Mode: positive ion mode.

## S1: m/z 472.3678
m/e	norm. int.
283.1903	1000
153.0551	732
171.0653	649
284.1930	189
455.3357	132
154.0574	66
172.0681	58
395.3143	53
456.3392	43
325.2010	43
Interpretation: Ion C26H50NO6+, likely [M+NH4]+ of C26H46O6; structure open. Elutes at 12.9 min.
Peaks: m/z 153.0551 C8H9O3+ | m/z 171.0653 C8H11O4+ | m/z 283.1903 C16H27O4+ | m/z 395.3143 C24H43O4+ | m/z 455.3357 C26H47O6+

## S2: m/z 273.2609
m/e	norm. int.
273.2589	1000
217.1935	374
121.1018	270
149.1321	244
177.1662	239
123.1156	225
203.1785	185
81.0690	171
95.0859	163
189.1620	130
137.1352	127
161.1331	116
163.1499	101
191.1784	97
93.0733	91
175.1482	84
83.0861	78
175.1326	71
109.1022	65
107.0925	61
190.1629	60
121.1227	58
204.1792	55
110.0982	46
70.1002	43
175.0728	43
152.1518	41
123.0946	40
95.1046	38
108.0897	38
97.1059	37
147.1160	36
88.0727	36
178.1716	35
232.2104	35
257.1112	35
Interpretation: Composition C20H33+; not identified further. Elutes at 13.1 min.

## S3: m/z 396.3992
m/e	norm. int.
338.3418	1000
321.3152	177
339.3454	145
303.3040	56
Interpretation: Tentative composition C24H50N3O+. Another ion of the same compound would help confirm this. Elutes at 12.9 min.
Peaks: m/z 303.3040 C22H39+ | m/z 321.3152 C22H41O+ | m/z 338.3418 C22H44NO+

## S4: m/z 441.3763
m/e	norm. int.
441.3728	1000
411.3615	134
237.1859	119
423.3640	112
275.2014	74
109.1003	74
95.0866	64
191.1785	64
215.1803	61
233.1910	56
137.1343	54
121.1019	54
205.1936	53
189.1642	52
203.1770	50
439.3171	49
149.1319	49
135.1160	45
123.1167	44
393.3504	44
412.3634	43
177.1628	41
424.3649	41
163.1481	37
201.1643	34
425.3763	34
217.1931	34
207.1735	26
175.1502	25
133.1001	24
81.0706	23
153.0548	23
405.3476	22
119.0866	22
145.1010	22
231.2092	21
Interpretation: Ion C30H49O2+, likely [M+H]+ of C30H48O2; structure open. Elutes at 13.1 min.
Peaks: m/z 81.0706 C6H9+ | m/z 95.0866 C7H11+ | m/z 109.1003 C8H13+ | m/z 119.0866 C9H11+ | m/z 123.1167 C9H15+ | m/z 145.1010 C11H13+ | m/z 163.1481 C12H19+ | m/z 189.1642 C14H21+ | m/z 201.1643 C15H21+ | m/z 215.1803 C16H23+ | m/z 233.1910 C16H25O+ | m/z 237.1859 C15H25O2+ | m/z 275.2014 C18H27O2+ | m/z 393.3504 C29H45+ | m/z 411.3615 C29H47O+ | m/z 423.3640 C30H47O+ | m/z 441.3728 C30H49O2+ (precursor)

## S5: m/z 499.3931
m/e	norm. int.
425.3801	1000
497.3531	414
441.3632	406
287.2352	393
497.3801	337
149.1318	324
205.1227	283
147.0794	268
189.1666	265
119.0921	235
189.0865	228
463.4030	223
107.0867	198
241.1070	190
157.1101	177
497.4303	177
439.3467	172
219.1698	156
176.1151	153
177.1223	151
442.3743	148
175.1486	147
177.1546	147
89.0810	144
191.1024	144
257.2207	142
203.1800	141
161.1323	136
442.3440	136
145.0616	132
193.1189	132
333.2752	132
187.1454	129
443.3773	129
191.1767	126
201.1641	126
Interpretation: Tentative composition C31H51N2O3+. Another ion of the same compound would help confirm this. Elutes at 12.8 min.

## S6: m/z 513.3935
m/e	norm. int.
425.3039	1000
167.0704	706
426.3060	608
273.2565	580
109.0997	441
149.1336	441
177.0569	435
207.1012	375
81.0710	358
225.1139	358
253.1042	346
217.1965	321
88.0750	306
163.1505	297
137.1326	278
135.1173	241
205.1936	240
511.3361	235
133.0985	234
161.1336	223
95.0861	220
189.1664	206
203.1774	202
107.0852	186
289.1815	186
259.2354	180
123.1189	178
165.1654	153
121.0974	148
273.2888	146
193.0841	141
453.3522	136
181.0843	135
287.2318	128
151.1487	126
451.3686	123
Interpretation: Tentative composition C28H53N2O6+. Another ion of the same compound would help confirm this. Elutes at 12.9 min.

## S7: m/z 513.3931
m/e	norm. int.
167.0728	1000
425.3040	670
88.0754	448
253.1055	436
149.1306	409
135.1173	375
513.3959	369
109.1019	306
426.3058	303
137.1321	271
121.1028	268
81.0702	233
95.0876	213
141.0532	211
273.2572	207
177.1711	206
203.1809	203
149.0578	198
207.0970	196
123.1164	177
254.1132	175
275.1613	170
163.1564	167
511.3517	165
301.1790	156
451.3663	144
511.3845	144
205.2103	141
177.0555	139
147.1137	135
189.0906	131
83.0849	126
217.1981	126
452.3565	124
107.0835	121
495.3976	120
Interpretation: Small ions: 137.1321 C10H17+, 135.1173 C10H15+, 123.1164 C9H15+, 109.1019 C8H13+, 88.0754 C4H10NO+, 83.0849 C6H11+, 81.0702 C6H9+. Elutes at 12.9 min.

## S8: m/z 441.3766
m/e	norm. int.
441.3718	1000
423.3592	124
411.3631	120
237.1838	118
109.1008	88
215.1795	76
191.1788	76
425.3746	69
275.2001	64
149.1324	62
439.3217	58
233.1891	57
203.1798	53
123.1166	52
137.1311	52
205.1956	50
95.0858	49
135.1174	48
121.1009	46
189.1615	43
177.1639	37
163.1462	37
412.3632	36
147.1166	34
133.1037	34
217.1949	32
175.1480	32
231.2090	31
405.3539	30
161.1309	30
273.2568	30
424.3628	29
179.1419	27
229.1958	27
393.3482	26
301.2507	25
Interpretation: Composition C30H49O2+; not identified further. Elutes at 13.1 min.
Peaks: m/z 95.0858 C7H11+ | m/z 109.1008 C8H13+ | m/z 123.1166 C9H15+ | m/z 135.1174 C10H15+ | m/z 175.1480 C13H19+ | m/z 177.1639 C13H21+ | m/z 191.1788 C14H23+ | m/z 203.1798 C15H23+ | m/z 205.1956 C15H25+ | m/z 215.1795 C16H23+ | m/z 217.1949 C16H25+ | m/z 229.1958 C17H25+ | m/z 233.1891 C16H25O+ | m/z 273.2568 C20H33+ | m/z 275.2001 C18H27O2+ | m/z 405.3539 C30H45+ | m/z 411.3631 C29H47O+ | m/z 441.3718 C30H49O2+ (precursor)

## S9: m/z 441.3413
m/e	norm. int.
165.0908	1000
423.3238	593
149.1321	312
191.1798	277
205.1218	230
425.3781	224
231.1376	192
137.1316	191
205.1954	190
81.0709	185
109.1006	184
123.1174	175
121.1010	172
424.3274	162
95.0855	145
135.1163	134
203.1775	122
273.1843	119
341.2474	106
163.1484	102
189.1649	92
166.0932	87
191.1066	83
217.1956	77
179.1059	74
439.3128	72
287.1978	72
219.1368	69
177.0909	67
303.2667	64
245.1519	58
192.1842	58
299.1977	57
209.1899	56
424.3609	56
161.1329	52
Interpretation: Ion C29H45O3+, likely [M+H]+ of C29H44O3; structure open. Elutes at 12.7 min.
Peaks: m/z 81.0709 C6H9+ | m/z 95.0855 C7H11+ | m/z 109.1006 C8H13+ | m/z 123.1174 C9H15+ | m/z 135.1163 C10H15+ | m/z 161.1329 C12H17+ | m/z 163.1484 C12H19+ | m/z 165.0908 C10H13O2+ | m/z 177.0909 C11H13O2+ | m/z 189.1649 C14H21+ | m/z 191.1066 C12H15O2+ | m/z 191.1798 C14H23+ | m/z 205.1218 C13H17O2+ | m/z 205.1954 C15H25+ | m/z 209.1899 C14H25O+ | m/z 217.1956 C16H25+ | m/z 231.1376 C15H19O2+ | m/z 273.1843 C18H25O2+ | m/z 341.2474 C23H33O2+
Chance of each structure for C29H44O3 [M+H]+: Vatiquinone, CC(C)=CCCC(C)=CCCC(C)=CCCC(C)(O)CCC1=C(C)C(=O)C(C)=C(C)C1=O (0.25) | 13'-hydroxy-alpha-tocotrienol, CC(=CCCC(C)=CCCC(C)=CCCC1(C)CCc2c(C)c(O)c(C)c(C)c2O1)CO (0.06) | other (0.69)

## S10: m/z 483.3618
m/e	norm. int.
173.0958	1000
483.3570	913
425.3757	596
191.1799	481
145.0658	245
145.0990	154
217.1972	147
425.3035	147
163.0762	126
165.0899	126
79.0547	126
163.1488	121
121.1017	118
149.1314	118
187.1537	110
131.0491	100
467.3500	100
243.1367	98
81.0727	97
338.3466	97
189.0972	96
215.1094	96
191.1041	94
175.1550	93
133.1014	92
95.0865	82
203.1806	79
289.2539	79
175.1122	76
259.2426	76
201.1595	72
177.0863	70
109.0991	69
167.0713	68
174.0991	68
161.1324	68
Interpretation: Small ions: 163.1488 C12H19+, 161.1324 C12H17+, 133.1014 C10H13+, 79.0547 C6H7+. Elutes at 12.9 min.

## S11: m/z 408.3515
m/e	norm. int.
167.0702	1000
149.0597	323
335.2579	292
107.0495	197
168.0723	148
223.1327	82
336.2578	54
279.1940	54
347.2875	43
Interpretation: Likely Octyl-3,5-di-tert-butyl-4-hydroxyhydrocinnamate, CCCCCCCCOC(=O)CCc1cc(C(C)(C)C)c(O)c(C(C)(C)C)c1 or a close isomer (C25H42O3, [M+NH4]+). Elutes at 13.0 min.
Peaks: m/z 107.0495 C7H7O+ | m/z 149.0597 C9H9O2+ | m/z 167.0702 C9H11O3+ | m/z 223.1327 C13H19O3+ | m/z 335.2579 C21H35O3+
Chance of each structure for C25H42O3 [M+NH4]+: Octyl-3,5-di-tert-butyl-4-hydroxyhydrocinnamate, CCCCCCCCOC(=O)CCc1cc(C(C)(C)C)c(O)c(C(C)(C)C)c1 (0.30) | 2-ethylhexyl 3-(3,5-ditert-butyl-4-hydroxyphenyl)propanoate, CCCCC(CC)COC(=O)CCc1cc(C(C)(C)C)c(O)c(C(C)(C)C)c1 (0.09) | CC(C)CCCCCOC(=O)CCc1cc(C(C)(C)C)c(O)c(C(C)(C)C)c1 (0.03) | other (0.58)

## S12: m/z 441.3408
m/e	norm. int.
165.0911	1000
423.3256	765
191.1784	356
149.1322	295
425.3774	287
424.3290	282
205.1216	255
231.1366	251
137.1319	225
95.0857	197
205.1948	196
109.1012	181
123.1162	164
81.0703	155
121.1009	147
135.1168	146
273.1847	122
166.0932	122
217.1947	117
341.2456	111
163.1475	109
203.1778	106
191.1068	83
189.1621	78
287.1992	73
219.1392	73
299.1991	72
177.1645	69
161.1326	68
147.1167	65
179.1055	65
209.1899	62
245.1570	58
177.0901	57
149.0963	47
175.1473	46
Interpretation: Ion C29H45O3+, likely [M+H]+ of C29H44O3; structure open. Class: Prenol lipids. Elutes at 12.7 min.
Peaks: m/z 81.0703 C6H9+ | m/z 95.0857 C7H11+ | m/z 109.1012 C8H13+ | m/z 123.1162 C9H15+ | m/z 135.1168 C10H15+ | m/z 137.1319 C10H17+ | m/z 149.0963 C10H13O+ | m/z 161.1326 C12H17+ | m/z 163.1475 C12H19+ | m/z 165.0911 C10H13O2+ | m/z 177.1645 C13H21+ | m/z 191.1068 C12H15O2+ | m/z 205.1216 C13H17O2+ | m/z 205.1948 C15H25+ | m/z 209.1899 C14H25O+ | m/z 217.1947 C16H25+ | m/z 219.1392 C14H19O2+ | m/z 273.1847 C18H25O2+ | m/z 423.3256 C29H43O2+
Chance of each structure for C29H44O3 [M+H]+: Vatiquinone, CC(C)=CCCC(C)=CCCC(C)=CCCC(C)(O)CCC1=C(C)C(=O)C(C)=C(C)C1=O (0.25) | 13'-hydroxy-alpha-tocotrienol, CC(=CCCC(C)=CCCC(C)=CCCC1(C)CCc2c(C)c(O)c(C)c(C)c2O1)CO (0.06) | other (0.69)

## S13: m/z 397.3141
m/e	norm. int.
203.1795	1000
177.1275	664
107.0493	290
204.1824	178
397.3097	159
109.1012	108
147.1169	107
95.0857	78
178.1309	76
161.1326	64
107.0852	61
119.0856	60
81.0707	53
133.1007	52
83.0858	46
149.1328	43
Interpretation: Likely delta-Tocotrienol, CC(C)=CCCC(C)=CCCC(C)=CCCC1(C)CCc2cc(O)cc(C)c2O1 or a close isomer (C27H40O2, [M+H]+). This scan alone may not settle the call. Elutes at 12.7 min.
Peaks: m/z 81.0707 C6H9+ | m/z 83.0858 C6H11+ | m/z 95.0857 C7H11+ | m/z 107.0493 C7H7O+ | m/z 107.0852 C8H11+ | m/z 109.1012 C8H13+ | m/z 119.0856 C9H11+ | m/z 133.1007 C10H13+ | m/z 161.1326 C12H17+ | m/z 177.1275 C12H17O+ | m/z 203.1795 C15H23+ | m/z 397.3097 C27H41O2+ (precursor)
Chance of each structure for C27H40O2 [M+H]+: delta-Tocotrienol, CC(C)=CCCC(C)=CCCC(C)=CCCC1(C)CCc2cc(O)cc(C)c2O1 (0.18) | other (0.82)

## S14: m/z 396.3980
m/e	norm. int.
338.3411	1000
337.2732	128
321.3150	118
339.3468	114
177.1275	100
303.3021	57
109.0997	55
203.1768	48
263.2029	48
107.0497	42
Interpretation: Formula candidates: C24H50N3O+, score 0.17. Elutes at 12.9 min.

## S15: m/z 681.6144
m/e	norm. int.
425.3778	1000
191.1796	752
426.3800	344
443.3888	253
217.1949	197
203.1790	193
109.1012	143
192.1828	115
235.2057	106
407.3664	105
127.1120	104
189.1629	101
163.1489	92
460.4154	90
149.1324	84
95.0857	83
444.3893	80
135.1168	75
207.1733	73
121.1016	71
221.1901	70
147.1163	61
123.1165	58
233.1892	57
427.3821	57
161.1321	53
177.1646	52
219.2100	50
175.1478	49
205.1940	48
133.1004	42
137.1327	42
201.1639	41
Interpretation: Small ions: 163.1489 C12H19+, 161.1321 C12H17+, 135.1168 C10H15+, 127.1120 C8H15O+, 123.1165 C9H15+, 109.1012 C8H13+, 95.0857 C7H11+. Elutes at 12.8 min.

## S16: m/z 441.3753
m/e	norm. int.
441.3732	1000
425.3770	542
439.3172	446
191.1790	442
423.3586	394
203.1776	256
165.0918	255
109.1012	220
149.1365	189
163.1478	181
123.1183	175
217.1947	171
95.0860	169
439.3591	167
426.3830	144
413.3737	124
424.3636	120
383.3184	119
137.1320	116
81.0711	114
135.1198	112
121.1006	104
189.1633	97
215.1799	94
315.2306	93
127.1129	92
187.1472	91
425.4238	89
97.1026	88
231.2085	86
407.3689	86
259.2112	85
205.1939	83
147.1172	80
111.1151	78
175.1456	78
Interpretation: Composition C30H49O2+; not identified further. This scan alone may not settle the call. Elutes at 12.9 min.

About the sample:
Organism: Euphorbia hyssopifolia
Acquired on: Maxis II q-TOF
Study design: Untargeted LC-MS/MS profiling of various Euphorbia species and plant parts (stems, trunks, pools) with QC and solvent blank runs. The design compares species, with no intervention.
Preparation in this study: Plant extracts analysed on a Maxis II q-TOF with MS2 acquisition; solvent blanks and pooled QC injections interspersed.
Material: stem
Study: Various plant parts
Keywords: Euphorbia, LC-MS
